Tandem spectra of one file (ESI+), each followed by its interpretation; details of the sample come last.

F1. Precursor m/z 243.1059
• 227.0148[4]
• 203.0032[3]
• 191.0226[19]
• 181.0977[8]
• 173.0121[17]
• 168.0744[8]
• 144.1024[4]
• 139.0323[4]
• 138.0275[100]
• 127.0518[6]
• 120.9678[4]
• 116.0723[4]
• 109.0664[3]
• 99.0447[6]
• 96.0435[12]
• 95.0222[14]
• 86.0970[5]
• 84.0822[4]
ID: Likely formula C7H16N4O4 ([M+Na]+, ion C7H16N4NaO4+). A better scan would help confirm this. It comes off at 34 s.
Chance of each structure for C7H16N4O4 [M+Na]+: COCNC(=O)NCNC(=O)NCOC: 0.22; CON(C)C(=O)NCNC(=O)N(C)OC (in silico): 0.07; other: 0.71
Fragment ions: 168.0744 C5H11N3NaO2+; 138.0275 C3H5N3NaO2+; 99.0447 C5H7O2+; 95.0222 C2H4N2NaO+; 86.0970 C5H12N+

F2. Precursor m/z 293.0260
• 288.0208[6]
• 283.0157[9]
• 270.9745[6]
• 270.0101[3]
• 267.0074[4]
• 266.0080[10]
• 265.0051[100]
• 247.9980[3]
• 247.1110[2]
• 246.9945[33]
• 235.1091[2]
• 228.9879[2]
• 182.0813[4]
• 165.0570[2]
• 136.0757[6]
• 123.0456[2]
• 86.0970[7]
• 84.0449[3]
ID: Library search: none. No formula scored well. Low-mass fragments fit 86.0970 C5H12N+. It comes off at 64 s.

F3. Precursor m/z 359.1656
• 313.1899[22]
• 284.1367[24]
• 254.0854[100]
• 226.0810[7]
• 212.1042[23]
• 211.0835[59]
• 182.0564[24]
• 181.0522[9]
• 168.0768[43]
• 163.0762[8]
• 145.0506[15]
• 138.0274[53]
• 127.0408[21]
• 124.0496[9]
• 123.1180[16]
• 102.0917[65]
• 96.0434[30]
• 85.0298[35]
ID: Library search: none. No formula scored well. Low-mass fragments fit 168.0768 C7H10N3O2+, 102.0917 C5H12NO+. It comes off at 77 s.

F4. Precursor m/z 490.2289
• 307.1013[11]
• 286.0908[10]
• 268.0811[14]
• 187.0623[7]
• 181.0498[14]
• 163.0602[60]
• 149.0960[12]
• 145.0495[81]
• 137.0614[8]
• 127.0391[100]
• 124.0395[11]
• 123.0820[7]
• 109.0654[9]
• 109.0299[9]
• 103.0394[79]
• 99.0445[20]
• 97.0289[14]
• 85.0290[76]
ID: [M+NH4]+ of C22H32O11; a weak lead is CC(CCc1ccc(O)cc1)OC1OC(COC(=O)CC(C)(O)CC(=O)O)C(O)C(O)C1O or something close to it. It comes off at 157 s.
Chance of each structure for C22H32O11 [M+NH4]+: CC(CCc1ccc(O)cc1)OC1OC(COC(=O)CC(C)(O)CC(=O)O)C(O)C(O)C1O: 0.24; other: 0.76
Fragment ions: 307.1013 C12H19O9+; 268.0811 C12H14NO6+; 181.0498 C9H9O4+; 163.0602 C6H11O5+; 149.0960 C10H13O+; 145.0495 C6H9O4+; 127.0391 C6H7O3+; 109.0654 C7H9O+; 103.0394 C4H7O3+; 99.0445 C5H7O2+; 97.0289 C5H5O2+; 85.0290 C4H5O2+

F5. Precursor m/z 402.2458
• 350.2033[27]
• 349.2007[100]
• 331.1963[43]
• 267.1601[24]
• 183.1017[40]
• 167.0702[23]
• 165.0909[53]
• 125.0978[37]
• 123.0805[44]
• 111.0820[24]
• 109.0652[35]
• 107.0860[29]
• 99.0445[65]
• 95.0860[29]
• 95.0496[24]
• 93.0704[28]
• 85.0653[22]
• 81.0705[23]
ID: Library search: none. No formula scored well. Low-mass fragments fit 109.0652 C7H9O+, 107.0860 C8H11+, 99.0445 C5H7O2+, 95.0860 C7H11+, 95.0496 C6H7O+, 93.0704 C7H9+, 85.0653 C5H9O+, 81.0705 C6H9+. It comes off at 203 s.

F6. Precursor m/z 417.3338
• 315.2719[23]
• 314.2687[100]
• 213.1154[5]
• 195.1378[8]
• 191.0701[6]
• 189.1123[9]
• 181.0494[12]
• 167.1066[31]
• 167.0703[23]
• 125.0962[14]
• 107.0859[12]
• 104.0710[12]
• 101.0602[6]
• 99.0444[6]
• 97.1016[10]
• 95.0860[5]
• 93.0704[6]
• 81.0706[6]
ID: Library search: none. Tentative formulas, best first: C22H45N2O5+ (90% of fragment height). Low-mass fragments fit 125.0962 C8H13O+, 107.0859 C8H11+, 104.0710 C4H10NO2+, 101.0602 C5H9O2+, 99.0444 C5H7O2+, 97.1016 C7H13+, 95.0860 C7H11+, 93.0704 C7H9+, 81.0706 C6H9+. It comes off at 243 s.

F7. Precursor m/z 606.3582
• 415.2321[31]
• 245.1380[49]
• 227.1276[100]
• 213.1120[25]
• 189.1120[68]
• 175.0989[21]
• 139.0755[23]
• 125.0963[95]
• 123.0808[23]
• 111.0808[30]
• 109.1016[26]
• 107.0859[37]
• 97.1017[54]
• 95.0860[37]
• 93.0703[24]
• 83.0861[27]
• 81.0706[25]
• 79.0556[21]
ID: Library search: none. No formula scored well. Low-mass fragments fit 125.0963 C8H13O+, 111.0808 C7H11O+, 109.1016 C8H13+, 107.0859 C8H11+, 97.1017 C7H13+, 95.0860 C7H11+, 93.0703 C7H9+, 83.0861 C6H11+, 81.0706 C6H9+. It comes off at 267 s.

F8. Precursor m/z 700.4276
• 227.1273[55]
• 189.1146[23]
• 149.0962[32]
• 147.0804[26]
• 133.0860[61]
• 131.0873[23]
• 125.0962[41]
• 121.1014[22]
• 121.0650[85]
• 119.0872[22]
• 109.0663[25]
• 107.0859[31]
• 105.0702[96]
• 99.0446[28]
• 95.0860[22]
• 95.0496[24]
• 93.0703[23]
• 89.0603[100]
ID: Ion formula C36H62NO12+; adduct and structure open. A better scan would help confirm this. It comes off at 294 s.
Fragment ions: 227.1273 C12H19O4+; 189.1146 C12H15NO+•; 149.0962 C10H13O+; 147.0804 C10H11O+; 133.0860 C6H13O3+; 125.0962 C8H13O+; 121.1014 C9H13+; 121.0650 C8H9O+; 107.0859 C8H11+; 105.0702 C8H9+; 99.0446 C5H7O2+; 95.0860 C7H11+; 95.0496 C6H7O+; 93.0703 C7H9+; 89.0603 C4H9O2+

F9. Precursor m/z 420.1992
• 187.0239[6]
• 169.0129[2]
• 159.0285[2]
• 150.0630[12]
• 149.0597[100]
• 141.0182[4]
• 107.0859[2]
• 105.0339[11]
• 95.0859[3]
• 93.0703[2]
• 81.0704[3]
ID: [M+NH4]+ of C22H26O7; best candidate, uncertain: 2-[2-[2-(2-benzoyloxyethoxy)ethoxy]ethoxy]ethyl benzoate, O=C(OCCOCCOCCOCCOC(=O)c1ccccc1)c1ccccc1. A better scan would help confirm this. It comes off at 302 s.
Chance of each structure for C22H26O7 [M+NH4]+: 2-[2-[2-(2-benzoyloxyethoxy)ethoxy]ethoxy]ethyl benzoate, O=C(OCCOCCOCCOCCOC(=O)c1ccccc1)c1ccccc1: 0.52; other: 0.48
Fragment ions: 187.0239 C7H7O6+; 149.0597 C9H9O2+; 141.0182 C6H5O4+; 105.0339 C7H5O+

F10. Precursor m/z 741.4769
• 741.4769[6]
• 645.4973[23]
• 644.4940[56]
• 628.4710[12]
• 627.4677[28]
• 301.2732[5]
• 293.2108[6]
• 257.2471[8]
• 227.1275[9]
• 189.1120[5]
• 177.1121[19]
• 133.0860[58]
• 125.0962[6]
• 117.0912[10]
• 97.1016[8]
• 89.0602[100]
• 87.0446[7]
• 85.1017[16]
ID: Likely formula C38H70O12 ([M+Na]+, ion C38H70NaO12+). This ion alone may not settle the call. It comes off at 328 s.
Fragment ions: 741.4769 C38H70NaO12+ (precursor); 627.4677 C32H67O11+; 301.2732 C18H37O3+; 293.2108 C18H29O3+; 257.2471 C16H33O2+; 227.1275 C12H19O4+; 189.1120 C9H17O4+; 177.1121 C8H17O4+; 133.0860 C6H13O3+; 125.0962 C8H13O+; 117.0912 C6H13O2+; 97.1016 C7H13+; 89.0602 C4H9O2+; 87.0446 C4H7O2+; 85.1017 C6H13+

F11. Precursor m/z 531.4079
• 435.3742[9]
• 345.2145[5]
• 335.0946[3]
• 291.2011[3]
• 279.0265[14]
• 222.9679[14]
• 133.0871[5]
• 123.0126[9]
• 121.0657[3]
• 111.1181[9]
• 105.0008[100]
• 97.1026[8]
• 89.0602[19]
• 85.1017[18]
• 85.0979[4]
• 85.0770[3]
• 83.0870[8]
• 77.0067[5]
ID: [M+H]+ of C30H58O5S; probably CCCCCCCCCCCCOC(=O)CCSCCC(=O)OCCCCCCC(O)CCCCC or a near isomer. It comes off at 399 s.
Fragment ions: 105.0008 C3H5O2S+; 85.1017 C6H13+

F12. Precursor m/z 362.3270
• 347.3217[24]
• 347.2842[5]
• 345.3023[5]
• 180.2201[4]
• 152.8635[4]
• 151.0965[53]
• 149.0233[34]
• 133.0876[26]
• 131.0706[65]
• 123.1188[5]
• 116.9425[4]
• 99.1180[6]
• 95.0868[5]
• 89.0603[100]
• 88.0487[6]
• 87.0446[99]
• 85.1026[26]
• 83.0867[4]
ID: Likely formula C20H40O4 ([M+NH4]+, ion C20H44NO4+). It comes off at 412 s.
Chance of each structure for C20H40O4 [M+NH4]+: CCCCCCCCCCCCCCOCCOCCOC(C)=O (in silico): 0.12; other: 0.88
Fragment ions: 151.0965 C6H15O4+; 131.0706 C6H11O3+; 87.0446 C4H7O2+

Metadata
Listed for the study as a whole: Homo sapiens, environmental samples
Instrument: Orbitrap (Q-Exactive)
Study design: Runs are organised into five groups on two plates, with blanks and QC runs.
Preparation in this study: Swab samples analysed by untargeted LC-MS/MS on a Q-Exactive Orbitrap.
Material: swab
Repository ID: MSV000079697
